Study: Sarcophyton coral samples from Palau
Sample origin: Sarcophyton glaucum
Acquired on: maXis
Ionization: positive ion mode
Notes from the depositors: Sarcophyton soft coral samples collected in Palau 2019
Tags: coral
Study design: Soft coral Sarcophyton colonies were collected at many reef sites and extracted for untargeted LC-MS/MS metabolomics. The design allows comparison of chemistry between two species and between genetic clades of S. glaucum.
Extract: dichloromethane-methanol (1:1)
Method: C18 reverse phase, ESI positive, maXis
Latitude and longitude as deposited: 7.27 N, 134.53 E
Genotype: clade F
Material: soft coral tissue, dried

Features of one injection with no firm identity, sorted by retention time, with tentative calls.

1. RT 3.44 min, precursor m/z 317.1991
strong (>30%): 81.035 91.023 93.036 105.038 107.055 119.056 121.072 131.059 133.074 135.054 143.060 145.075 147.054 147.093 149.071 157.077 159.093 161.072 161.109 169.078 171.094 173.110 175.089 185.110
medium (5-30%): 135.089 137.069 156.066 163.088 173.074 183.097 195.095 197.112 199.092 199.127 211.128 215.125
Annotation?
Fragments with one fitting formula: 143.060 C9H7N2+. Formula: undetermined. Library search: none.

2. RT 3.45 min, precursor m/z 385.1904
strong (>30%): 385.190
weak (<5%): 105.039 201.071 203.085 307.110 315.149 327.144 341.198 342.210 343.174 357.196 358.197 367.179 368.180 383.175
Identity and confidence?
Mass differences fit H2O to 367.179, CO to 357.196. Formula: undetermined. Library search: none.

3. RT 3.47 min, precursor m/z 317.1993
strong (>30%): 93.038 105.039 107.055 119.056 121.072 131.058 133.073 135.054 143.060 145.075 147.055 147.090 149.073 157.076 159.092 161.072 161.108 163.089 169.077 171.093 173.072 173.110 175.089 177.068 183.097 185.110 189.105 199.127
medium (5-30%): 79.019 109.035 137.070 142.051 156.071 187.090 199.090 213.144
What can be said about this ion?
Fragments with one fitting formula: 157.076 C10H9N2+. Formula: undetermined. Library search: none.

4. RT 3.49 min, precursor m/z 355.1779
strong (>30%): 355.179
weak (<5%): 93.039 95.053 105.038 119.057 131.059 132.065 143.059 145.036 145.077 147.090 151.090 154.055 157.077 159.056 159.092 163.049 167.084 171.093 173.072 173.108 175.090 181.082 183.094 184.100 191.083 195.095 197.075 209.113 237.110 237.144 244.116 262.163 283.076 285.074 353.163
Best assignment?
Fragments with one fitting formula: 173.108 C11H13N2+, 159.092 C10H11N2+. Often a marker: 159.092 (tryptophan immonium); isomers are possible. Formula: undetermined. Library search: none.

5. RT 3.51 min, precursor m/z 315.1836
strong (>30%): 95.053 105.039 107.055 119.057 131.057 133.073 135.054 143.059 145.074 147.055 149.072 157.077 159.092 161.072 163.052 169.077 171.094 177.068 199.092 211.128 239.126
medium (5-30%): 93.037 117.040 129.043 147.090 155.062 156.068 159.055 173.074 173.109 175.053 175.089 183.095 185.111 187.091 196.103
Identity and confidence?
Fragments with one fitting formula: 159.092 C10H11N2+, 157.077 C10H9N2+. Often a marker: 159.092 (tryptophan immonium); isomers are possible. Formula: undetermined. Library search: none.

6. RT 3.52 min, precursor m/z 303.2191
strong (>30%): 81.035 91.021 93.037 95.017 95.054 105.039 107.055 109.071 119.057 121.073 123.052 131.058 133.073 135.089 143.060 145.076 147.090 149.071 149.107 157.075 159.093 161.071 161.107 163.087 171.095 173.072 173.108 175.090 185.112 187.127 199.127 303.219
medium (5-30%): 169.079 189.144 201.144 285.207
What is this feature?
Mass differences fit H2O to 285.207. Fragments with one fitting formula: 161.107 C10H13N2+, 149.107 C9H13N2+, 145.076 C9H9N2+, 143.060 C9H7N2+. Formula: undetermined. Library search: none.

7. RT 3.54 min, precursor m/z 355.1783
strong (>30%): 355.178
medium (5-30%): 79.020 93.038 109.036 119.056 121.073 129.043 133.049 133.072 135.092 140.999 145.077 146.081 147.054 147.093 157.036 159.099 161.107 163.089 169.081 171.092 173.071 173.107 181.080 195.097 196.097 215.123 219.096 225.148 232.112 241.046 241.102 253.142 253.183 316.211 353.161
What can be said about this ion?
Fragments with one fitting formula: 173.107 C11H13N2+, 171.092 C11H11N2+, 145.077 C9H9N2+, 135.092 C8H11N2+. Formula: undetermined. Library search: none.

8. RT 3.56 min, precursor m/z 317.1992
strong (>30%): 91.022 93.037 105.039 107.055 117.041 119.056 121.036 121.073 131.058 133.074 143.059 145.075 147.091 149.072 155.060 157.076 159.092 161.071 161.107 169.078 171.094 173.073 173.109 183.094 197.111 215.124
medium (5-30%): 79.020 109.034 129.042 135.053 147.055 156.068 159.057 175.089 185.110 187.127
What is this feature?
Fragments with one fitting formula: 161.107 C10H13N2+, 157.076 C10H9N2+. Formula: undetermined. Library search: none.

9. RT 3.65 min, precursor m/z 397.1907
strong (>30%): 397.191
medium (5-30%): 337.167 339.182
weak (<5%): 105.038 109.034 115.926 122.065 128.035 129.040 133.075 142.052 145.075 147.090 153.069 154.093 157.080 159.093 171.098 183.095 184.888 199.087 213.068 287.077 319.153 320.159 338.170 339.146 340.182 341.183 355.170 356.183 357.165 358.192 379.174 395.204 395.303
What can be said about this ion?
Fragments with one fitting formula: 128.035 C5H6NO3+. Formula: undetermined. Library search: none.

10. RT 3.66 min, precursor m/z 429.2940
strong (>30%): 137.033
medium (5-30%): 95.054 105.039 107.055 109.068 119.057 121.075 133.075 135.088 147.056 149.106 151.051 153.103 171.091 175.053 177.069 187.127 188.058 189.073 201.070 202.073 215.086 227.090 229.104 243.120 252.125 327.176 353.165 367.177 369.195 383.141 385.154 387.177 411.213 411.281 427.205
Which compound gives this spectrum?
Fragments with one fitting formula: 153.103 C8H13N2O+. Formula: undetermined. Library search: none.

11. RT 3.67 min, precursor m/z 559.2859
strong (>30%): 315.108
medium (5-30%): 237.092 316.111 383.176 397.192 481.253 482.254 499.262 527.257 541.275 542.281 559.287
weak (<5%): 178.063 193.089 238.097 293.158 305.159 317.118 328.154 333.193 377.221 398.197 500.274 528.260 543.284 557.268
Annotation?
Mass differences fit H2O to 541.275. Formula: undetermined. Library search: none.

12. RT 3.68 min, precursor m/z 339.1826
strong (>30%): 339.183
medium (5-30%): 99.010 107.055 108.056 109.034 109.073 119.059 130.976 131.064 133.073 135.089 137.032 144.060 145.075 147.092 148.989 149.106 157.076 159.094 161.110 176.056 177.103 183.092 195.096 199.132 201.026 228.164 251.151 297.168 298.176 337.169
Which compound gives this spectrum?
Fragments with one fitting formula: 157.076 C10H9N2+, 147.092 C9H11N2+. Formula: undetermined. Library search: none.

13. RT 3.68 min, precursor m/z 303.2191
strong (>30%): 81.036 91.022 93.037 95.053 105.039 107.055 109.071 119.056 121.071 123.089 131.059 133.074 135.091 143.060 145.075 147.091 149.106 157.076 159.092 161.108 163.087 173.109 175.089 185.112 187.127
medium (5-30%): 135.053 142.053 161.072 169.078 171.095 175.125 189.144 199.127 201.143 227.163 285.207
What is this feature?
Mass differences fit H2O to 285.207. Fragments with one fitting formula: 161.108 C10H13N2+, 157.076 C10H9N2+, 147.091 C9H11N2+, 145.075 C9H9N2+. Formula: undetermined. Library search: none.

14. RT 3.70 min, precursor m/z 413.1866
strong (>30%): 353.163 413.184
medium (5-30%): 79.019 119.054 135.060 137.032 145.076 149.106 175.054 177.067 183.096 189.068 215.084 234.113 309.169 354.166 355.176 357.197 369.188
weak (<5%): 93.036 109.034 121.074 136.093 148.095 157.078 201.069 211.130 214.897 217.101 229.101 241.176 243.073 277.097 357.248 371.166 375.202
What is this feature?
Ion formula probably C26H25N2O3+. A better scan would help confirm this.

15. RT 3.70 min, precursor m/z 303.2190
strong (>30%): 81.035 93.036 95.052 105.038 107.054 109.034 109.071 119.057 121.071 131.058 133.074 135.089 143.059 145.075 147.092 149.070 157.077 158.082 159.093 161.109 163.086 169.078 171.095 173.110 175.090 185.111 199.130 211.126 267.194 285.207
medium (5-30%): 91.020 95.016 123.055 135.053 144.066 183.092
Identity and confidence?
Mass differences fit H2O to 285.207. Fragments with one fitting formula: 147.092 C9H11N2+. Formula: undetermined. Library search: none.

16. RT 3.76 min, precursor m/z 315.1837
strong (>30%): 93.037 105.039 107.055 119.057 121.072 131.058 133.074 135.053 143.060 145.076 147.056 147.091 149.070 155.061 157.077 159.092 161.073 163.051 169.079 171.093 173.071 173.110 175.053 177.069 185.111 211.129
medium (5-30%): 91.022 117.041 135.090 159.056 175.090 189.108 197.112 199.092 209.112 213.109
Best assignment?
Fragments with one fitting formula: 159.092 C10H11N2+, 157.077 C10H9N2+, 155.061 C10H7N2+, 147.091 C9H11N2+, 145.076 C9H9N2+, 143.060 C9H7N2+. Often a marker: 159.092 (tryptophan immonium); isomers are possible. Formula: undetermined. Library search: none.
